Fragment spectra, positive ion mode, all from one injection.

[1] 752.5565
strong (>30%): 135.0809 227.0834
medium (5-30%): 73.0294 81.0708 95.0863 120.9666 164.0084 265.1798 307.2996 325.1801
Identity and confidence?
A weak lead: PE O-36:2, C41H80NO7P, [M+Na]+. A better scan would help confirm this. It comes off at 16.2 min.
Annotated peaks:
  73.0294: C3H5O2+
  81.0708: C6H9+
  95.0863: C7H11+
  135.0809: C9H11O+
  164.0084: C2H8NNaO4P+

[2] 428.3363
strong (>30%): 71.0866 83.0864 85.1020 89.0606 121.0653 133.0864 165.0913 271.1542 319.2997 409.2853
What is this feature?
Best ion formula, uncertain: C24H46NO5+. It comes off at 16.2 min.
Annotated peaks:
  71.0866: C5H11+
  83.0864: C6H11+
  85.1020: C6H13+
  121.0653: C8H9O+
  165.0913: C10H13O2+
  271.1542: C14H23O5+
  319.2997: C22H39O+

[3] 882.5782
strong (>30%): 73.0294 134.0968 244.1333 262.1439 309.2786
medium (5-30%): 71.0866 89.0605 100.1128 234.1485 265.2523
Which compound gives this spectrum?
By mass alone: 134.0968 C9H12N+, 100.1128 C6H14N+, 89.0605 C4H9O2+, 73.0294 C3H5O2+, 71.0866 C5H11+. Possible markers: 89.0605 (polyethylene glycol unit). No confident formula. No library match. It comes off at 16.3 min.

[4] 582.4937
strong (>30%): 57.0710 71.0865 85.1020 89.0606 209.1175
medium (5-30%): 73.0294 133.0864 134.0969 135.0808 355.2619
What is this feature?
Best ion formula, uncertain: C31H68NO8+. It comes off at 16.3 min.
Annotated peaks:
  57.0710: C4H9+
  71.0865: C5H11+
  73.0294: C3H5O2+
  85.1020: C6H13+
  135.0808: C9H11O+
  209.1175: C12H17O3+

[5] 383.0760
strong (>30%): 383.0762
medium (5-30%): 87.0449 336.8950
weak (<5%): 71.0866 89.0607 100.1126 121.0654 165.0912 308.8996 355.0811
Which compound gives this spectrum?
Best ion formula, uncertain: C20H15O8+. It comes off at 16.2 min.

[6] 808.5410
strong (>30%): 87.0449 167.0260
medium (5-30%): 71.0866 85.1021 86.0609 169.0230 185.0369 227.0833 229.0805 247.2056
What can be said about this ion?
Best ion formula, uncertain: C41H78NO14+. It comes off at 16.2 min.
Annotated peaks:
  71.0866: C5H11+
  85.1021: C6H13+
  87.0449: C4H7O2+
  247.2056: C17H27O+
Ranked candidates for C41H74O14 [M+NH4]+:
  CCCCCCCCCc1ccc(OCCOCCOCCOCCOCCOCCOCCOCCOCCOCCOCCOCCOC(C)=O)cc1, p=43%
  other, p=57%

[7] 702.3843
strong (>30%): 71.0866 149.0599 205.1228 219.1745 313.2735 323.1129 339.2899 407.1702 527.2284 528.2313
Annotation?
C38H56NO11+; most likely C38H52O11 as [M+NH4]+. No structure assigned. It comes off at 16.3 min.
Annotated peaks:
  71.0866: C5H11+
  149.0599: C9H9O2+
  205.1228: C13H17O2+
  219.1745: C15H23O+
  313.2735: C19H37O3+
  323.1129: C16H19O7+
  339.2899: C21H39O3+
  407.1702: C21H27O8+
  527.2284: C29H35O9+

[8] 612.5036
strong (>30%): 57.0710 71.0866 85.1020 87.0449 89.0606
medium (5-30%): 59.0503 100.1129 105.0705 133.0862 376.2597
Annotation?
Tentatively CCCCCCCCCCCCCCCCOCCOCCOCCOCCOCCOCCOCCOCCO or a related isomer (C32H66O9, [M+NH4]+). It comes off at 16.3 min.
Annotated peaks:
  57.0710: C4H9+
  59.0503: C3H7O+
  71.0866: C5H11+
  85.1020: C6H13+
  87.0449: C4H7O2+
  105.0705: C8H9+
Ranked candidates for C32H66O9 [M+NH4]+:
  CCCCCCCCCCCCCCCCOCCOCCOCCOCCOCCOCCOCCOCCO, p=24%
  CCCCCCCCCCCCCCOCC(C)OCC(C)OCCOCCOCCOCCOCCOCCO, p=8%
  CCCCCCCCCCCCCCCOCC(C)OCCOCCOCCOCCOCCOCCOCCO, p=3%
  other, p=65%

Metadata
Organism or sample type: Fusarium fujikuroi
Acquired on: Q Exactive
Material: culture extract
Treatment: unconditioned medium control
Medium: low-nitrogen ICI medium (6 mM NH4NO3)
Dataset: Fusarium
